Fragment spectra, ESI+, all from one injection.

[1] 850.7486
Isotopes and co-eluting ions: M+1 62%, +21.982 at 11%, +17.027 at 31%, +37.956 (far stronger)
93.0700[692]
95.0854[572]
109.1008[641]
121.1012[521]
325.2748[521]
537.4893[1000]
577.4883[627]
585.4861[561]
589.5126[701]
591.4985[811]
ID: Best ion formula, uncertain: C52H100NO7+. Elutes at 19.6 min. Collision energy 30.

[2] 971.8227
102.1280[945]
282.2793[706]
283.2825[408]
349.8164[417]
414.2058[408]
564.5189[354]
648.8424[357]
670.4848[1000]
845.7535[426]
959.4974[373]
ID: Best ion formula, uncertain: C57H113NO8P+. The selected precursor is its M+1 isotope peak. The spectrum may be mixed. Elutes at 19.8 min. Collision energy 30.

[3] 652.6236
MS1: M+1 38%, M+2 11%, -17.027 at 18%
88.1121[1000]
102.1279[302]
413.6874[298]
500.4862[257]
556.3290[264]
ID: Best ion formula, uncertain: C41H82NO4+. Elutes at 19.8 min. Collision energy 30.

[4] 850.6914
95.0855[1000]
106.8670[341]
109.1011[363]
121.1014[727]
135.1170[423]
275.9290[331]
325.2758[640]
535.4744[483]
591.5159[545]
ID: Composition C54H92NO6+; not identified further. Likely class: Glycerolipids. A better scan would help confirm this. The spectrum may be mixed. Elutes at 19.7 min. Collision energy 30.
Peak formulas, by exact mass: 535.4744 C37H61NO+• | 325.2758 C23H35N+• | 135.1170 C10H15+ | 121.1014 C9H13+ | 109.1011 C8H13+ | 95.0855 C7H11+

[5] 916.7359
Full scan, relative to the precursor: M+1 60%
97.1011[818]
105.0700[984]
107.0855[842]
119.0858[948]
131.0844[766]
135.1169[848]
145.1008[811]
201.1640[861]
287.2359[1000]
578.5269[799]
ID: Best ion formula, uncertain: C59H98NO6+. A better scan would help confirm this. Elutes at 19.6 min. Collision energy 30.
Peak formulas, by exact mass: 578.5269 C40H68NO+ | 287.2359 C20H31O+ | 201.1640 C15H21+ | 145.1008 C11H13+ | 135.1169 C10H15+ | 131.0844 C10H11+ | 119.0858 C9H11+ | 107.0855 C8H11+ | 105.0700 C8H9+ | 97.1011 C7H13+

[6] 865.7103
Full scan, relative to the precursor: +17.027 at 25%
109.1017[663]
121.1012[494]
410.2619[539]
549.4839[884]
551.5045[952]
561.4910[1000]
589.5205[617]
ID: Best ion formula, uncertain: C55H94NO6+. Likely class: Glycerolipids. The selected precursor is its M+1 isotope peak. Elutes at 19.6 min. Collision energy 30.

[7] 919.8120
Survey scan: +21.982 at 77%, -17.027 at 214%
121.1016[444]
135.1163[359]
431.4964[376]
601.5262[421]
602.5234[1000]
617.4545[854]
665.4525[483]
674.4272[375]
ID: Best ion formula, uncertain: C57H108NO7+. The selected precursor is its M+1 isotope peak. Elutes at 19.7 min. Collision energy 30.

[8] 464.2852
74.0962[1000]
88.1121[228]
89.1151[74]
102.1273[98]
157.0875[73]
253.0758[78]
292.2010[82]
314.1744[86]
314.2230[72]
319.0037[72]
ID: By mass alone: 102.1273 C6H16N+, 88.1121 C5H14N+, 74.0962 C4H12N+. The spectrum may be mixed. Elutes at 19.7 min. Collision energy 30.

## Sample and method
Source: Caenorhabditis elegans
Acquired on: Thermo Orbitrap ID-X Tribrid
Sample: method: positive mode lipidomics, C18; genotype: wild type; material: whole worms (day 1 adults); medium: NGM plates with OP50, 51 mM NaCl; time: day 1 adult; sample source: C.Elegans tissue
Study: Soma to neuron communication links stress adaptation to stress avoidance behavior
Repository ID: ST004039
